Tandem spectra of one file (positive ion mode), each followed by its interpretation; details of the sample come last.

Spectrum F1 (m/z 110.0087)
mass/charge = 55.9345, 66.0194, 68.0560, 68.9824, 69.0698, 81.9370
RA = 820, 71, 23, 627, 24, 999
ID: Likely inorganic or metal-containing ion. Confidence 0.80.

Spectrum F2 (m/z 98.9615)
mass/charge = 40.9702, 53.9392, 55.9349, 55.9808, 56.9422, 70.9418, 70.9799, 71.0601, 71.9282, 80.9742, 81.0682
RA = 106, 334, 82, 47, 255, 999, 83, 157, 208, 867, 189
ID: Likely inorganic or metal-containing ion. Confidence 0.80.

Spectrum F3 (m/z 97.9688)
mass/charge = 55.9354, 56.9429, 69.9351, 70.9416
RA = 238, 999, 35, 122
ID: Likely inorganic or metal-containing ion. Confidence 0.80.

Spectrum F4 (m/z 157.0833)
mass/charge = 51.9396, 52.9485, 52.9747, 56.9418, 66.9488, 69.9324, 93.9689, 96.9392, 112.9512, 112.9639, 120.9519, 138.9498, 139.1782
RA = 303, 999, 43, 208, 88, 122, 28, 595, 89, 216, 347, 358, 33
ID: Likely inorganic or metal-containing ion. Confidence 0.80.

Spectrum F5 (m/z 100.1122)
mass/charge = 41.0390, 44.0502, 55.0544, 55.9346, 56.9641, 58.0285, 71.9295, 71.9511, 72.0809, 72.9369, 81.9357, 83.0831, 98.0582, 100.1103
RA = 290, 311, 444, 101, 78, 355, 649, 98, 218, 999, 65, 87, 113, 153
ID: Main product ions: 55.0544 C4H7+, 44.0502 C2H6N+. Likely formula C6H13N ([M+H]+, ion C6H14N+). Much of the strong signal is not assigned to this ion.

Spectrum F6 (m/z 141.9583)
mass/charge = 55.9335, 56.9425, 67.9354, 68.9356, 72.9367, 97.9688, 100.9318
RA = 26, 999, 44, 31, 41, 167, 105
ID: Likely inorganic or metal-containing ion. Confidence 0.80.

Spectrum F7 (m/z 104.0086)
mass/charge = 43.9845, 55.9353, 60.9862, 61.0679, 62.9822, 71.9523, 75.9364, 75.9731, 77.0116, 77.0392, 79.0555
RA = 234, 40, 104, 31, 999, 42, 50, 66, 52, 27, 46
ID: Likely inorganic or metal-containing ion. Confidence 0.80.

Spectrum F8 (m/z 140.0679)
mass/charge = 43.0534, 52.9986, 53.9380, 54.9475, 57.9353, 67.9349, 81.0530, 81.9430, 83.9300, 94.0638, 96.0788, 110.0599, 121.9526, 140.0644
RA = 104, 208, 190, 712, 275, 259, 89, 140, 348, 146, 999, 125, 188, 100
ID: Tentative composition C5H11NNaO2+. The call may need more than this one scan. Much of the strong signal is not assigned to this ion.

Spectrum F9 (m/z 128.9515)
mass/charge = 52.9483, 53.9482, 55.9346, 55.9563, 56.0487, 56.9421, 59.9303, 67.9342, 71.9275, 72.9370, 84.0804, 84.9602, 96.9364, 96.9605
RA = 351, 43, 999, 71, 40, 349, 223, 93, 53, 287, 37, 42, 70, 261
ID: Likely inorganic or metal-containing ion. Confidence 0.80.

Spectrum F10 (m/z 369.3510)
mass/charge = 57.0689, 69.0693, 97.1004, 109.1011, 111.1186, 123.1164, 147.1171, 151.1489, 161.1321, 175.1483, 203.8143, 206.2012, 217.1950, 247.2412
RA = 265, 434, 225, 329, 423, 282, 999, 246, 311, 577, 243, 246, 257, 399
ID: Ranked ion formulas (unconfirmed): C27H45+ 0.76. Low-mass fragments fit 147.1171 C11H15+, 109.1011 C8H13+, 69.0693 C5H9+.

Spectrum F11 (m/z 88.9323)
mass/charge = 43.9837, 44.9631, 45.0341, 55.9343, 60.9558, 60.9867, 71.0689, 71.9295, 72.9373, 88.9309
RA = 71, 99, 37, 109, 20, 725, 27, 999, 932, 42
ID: Likely inorganic or metal-containing ion. Confidence 0.80.

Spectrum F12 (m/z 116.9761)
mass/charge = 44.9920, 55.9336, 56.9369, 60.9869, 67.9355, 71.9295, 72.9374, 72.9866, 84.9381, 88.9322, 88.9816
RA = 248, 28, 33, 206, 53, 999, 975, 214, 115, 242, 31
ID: Likely inorganic or metal-containing ion. Confidence 0.80.

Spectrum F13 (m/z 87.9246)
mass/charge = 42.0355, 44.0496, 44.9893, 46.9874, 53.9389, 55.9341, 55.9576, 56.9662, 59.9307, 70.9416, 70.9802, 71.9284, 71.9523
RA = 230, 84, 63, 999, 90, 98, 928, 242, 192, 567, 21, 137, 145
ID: Likely inorganic or metal-containing ion. Confidence 0.80.

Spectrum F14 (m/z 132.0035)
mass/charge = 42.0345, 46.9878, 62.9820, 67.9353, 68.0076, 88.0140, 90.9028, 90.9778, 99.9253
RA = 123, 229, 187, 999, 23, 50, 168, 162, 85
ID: Likely inorganic or metal-containing ion. Confidence 0.80.

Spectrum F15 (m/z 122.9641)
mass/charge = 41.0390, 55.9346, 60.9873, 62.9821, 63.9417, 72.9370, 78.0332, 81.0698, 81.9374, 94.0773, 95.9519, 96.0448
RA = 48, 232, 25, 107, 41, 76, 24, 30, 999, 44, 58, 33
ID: Likely inorganic or metal-containing ion. Confidence 0.80.

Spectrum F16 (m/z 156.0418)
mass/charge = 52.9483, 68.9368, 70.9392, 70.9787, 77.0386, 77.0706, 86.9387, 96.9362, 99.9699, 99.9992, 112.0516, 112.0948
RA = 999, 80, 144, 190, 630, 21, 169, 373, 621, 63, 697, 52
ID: Mass differences fit CO2 to 112.0516. Low-mass fragments fit 77.0386 C6H5+.

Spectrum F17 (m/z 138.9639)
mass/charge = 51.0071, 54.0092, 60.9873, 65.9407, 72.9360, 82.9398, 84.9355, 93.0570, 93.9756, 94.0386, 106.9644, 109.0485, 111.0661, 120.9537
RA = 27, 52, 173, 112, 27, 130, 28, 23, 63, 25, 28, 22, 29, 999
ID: Likely inorganic or metal-containing ion. Confidence 0.80.

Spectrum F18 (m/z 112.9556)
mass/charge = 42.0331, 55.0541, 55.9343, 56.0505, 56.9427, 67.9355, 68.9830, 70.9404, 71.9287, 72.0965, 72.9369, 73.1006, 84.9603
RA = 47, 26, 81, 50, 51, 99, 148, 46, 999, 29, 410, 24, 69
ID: Likely inorganic or metal-containing ion. Confidence 0.80.

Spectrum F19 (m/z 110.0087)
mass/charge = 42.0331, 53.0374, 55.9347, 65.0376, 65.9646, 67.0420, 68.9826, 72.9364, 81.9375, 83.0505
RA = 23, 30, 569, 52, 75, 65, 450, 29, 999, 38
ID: Likely inorganic or metal-containing ion. Confidence 0.80.

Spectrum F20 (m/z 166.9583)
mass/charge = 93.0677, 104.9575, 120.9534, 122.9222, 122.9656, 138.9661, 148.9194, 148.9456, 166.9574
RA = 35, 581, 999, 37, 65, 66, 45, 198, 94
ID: Likely inorganic or metal-containing ion. Confidence 0.80.

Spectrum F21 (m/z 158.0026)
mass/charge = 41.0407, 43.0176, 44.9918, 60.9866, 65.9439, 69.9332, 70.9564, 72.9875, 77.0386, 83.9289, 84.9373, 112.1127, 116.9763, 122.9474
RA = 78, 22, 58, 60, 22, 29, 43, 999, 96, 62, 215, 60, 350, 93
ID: Likely inorganic or metal-containing ion. Confidence 0.80.

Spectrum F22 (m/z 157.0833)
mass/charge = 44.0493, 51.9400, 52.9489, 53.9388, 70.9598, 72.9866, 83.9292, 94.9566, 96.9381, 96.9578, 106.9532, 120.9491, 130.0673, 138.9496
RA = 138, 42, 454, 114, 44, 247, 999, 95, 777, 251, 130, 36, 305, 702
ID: Likely inorganic or metal-containing ion. Confidence 0.80.

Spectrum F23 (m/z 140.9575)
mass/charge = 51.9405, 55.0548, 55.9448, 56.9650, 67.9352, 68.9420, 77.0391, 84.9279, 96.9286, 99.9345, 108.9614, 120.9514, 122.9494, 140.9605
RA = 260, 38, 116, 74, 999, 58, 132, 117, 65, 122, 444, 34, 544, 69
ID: Likely inorganic or metal-containing ion. Confidence 0.80.

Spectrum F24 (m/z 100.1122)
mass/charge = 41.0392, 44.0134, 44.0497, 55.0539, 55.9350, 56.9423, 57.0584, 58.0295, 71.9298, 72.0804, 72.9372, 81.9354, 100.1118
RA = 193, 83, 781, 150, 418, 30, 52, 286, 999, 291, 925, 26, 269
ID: Peaks explained: 72.0804 C4H10N+, 55.0539 C4H7+, 44.0497 C2H6N+, 41.0392 C3H5+. Likely formula C6H13N ([M+H]+, ion C6H14N+). Much of the strong signal is not assigned to this ion.

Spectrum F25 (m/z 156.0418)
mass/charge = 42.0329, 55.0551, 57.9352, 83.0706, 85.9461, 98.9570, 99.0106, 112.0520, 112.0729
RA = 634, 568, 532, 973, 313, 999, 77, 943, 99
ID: Mass differences fit CO2 to 112.0520. Low-mass fragments fit 42.0329 C2H4N+.

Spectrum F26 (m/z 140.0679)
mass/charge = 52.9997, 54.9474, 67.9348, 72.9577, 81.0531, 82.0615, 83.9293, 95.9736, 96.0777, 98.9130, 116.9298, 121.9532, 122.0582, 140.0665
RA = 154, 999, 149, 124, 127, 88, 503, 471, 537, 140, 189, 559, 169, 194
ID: Tentative composition C5H11NNaO2+. The call may need more than this one scan. Much of the strong signal is not assigned to this ion.

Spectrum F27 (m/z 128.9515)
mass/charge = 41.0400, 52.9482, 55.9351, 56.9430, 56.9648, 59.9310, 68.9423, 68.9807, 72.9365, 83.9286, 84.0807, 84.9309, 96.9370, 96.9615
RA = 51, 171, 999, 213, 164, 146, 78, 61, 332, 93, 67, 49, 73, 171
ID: Likely inorganic or metal-containing ion. Confidence 0.80.

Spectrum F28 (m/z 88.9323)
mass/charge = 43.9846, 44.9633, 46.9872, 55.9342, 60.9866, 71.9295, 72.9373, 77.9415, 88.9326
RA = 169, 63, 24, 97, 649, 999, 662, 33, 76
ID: Likely inorganic or metal-containing ion. Confidence 0.80.

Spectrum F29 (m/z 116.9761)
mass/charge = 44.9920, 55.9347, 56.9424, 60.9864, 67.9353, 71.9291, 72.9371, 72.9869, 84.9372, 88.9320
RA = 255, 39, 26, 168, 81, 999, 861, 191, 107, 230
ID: Likely inorganic or metal-containing ion. Confidence 0.80.

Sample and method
Organism: Homo sapiens
Mass spectrometer: 6545 Q-TOF LC/MS
Study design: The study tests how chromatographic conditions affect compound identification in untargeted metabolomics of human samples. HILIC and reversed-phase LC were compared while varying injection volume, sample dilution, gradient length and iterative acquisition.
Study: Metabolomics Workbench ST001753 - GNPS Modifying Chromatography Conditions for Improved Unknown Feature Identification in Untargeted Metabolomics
Keywords: GNPS
